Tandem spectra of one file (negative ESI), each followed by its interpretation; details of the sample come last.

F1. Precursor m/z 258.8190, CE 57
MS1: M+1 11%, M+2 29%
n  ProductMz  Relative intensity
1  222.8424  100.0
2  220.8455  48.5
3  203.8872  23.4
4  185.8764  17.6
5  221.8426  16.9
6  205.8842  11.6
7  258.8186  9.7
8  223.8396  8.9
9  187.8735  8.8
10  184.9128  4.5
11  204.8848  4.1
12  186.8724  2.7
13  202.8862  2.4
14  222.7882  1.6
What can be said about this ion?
Reads as inorganic or metal-containing ion. Confidence 0.80. RT 6.6 min.

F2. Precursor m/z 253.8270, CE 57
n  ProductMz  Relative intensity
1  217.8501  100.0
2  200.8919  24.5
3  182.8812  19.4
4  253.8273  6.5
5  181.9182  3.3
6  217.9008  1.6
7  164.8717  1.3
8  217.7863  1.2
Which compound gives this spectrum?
Reads as inorganic or metal-containing ion. Confidence 0.80. RT 6.6 min.

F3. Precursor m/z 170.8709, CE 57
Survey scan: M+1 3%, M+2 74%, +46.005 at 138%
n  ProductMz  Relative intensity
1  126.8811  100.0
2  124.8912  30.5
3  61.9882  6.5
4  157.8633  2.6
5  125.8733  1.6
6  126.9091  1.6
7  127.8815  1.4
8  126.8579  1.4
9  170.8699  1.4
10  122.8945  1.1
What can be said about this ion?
Reads as inorganic or metal-containing ion. Confidence 0.80. RT 6.6 min.

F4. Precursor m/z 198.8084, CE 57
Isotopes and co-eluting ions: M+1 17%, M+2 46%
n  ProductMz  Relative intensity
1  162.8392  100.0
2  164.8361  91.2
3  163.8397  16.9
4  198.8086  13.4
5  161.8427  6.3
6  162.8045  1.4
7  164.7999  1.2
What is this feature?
Reads as inorganic or metal-containing ion. Confidence 0.80. RT 6.6 min.

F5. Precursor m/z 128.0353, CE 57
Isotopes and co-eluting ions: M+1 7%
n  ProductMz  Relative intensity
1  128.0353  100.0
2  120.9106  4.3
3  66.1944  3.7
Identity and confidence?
Ion formula C5H6NO3-; adduct and structure open. A better scan would help confirm this. RT 6.7 min.

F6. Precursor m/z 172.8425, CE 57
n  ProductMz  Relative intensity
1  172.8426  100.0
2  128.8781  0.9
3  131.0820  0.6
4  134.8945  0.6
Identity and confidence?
Reads as inorganic or metal-containing ion. Confidence 0.80. RT 6.6 min.

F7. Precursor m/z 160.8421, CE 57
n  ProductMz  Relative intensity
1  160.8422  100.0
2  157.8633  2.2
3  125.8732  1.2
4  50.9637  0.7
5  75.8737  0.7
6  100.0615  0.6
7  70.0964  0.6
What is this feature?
Reads as inorganic or metal-containing ion. A better scan would help confirm this. Confidence 0.78. RT 6.6 min.

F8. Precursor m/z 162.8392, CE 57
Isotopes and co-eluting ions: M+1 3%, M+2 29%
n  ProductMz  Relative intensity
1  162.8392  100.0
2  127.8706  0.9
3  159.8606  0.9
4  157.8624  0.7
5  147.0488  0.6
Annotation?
Reads as inorganic or metal-containing ion. Confidence 0.80. RT 6.6 min.

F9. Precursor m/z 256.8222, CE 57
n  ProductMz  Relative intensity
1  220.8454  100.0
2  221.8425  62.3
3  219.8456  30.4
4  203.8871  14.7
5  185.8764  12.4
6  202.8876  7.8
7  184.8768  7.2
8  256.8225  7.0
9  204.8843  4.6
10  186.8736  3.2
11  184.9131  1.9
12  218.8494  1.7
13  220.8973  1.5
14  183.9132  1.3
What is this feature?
Reads as inorganic or metal-containing ion. Confidence 0.80. RT 6.6 min.

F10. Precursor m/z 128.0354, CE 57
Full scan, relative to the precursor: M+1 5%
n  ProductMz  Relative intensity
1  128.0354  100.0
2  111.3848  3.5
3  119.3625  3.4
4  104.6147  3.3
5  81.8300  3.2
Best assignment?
Ion formula C5H6NO3-; adduct and structure open. A better scan would help confirm this. RT 6.6 min.

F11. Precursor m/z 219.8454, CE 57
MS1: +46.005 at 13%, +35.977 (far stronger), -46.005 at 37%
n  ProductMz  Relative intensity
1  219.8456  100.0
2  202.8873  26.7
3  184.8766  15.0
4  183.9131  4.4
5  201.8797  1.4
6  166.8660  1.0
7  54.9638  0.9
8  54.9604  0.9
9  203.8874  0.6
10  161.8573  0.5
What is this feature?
Reads as inorganic or metal-containing ion. Confidence 0.80. RT 6.6 min.

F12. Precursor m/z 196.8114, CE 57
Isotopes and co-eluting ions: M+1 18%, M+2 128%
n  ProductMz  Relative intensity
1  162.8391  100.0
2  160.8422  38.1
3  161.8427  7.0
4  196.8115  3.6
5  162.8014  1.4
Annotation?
Reads as inorganic or metal-containing ion. Confidence 0.80. RT 6.6 min.

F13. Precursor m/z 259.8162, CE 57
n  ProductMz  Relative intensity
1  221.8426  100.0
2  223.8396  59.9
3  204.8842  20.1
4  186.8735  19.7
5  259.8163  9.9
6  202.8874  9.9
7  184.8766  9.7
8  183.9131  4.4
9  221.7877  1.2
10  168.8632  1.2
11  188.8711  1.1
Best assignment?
Reads as inorganic or metal-containing ion. Confidence 0.80. RT 6.6 min.

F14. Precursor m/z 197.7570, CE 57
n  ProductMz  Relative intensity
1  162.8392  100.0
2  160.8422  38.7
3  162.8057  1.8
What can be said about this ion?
Reads as inorganic or metal-containing ion. Confidence 0.80. The spectrum may be mixed. RT 6.7 min.

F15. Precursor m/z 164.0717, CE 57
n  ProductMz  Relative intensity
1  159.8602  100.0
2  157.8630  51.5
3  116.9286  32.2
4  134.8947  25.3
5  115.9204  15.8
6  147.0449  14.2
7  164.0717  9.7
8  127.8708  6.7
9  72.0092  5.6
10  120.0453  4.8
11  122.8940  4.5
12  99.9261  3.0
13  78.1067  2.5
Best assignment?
Ion formula C9H10NO2-; adduct and structure open. Some main peaks are unassigned, so the spectrum may be mixed. The spectrum may be mixed. RT 6.6 min.

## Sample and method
Organism listed for the study: Eggerthella lenta
Mass spectrometer: Thermo Q Exactive HF hybrid Orbitrap
This injection: sample: R_c_TP3i_1; chromatography: HILIC; ACQUITY UPLC BEH Amide (150 x 2.1mm,1.7um); strain: c; time: 44; arg group: R; time point: TP3
Study: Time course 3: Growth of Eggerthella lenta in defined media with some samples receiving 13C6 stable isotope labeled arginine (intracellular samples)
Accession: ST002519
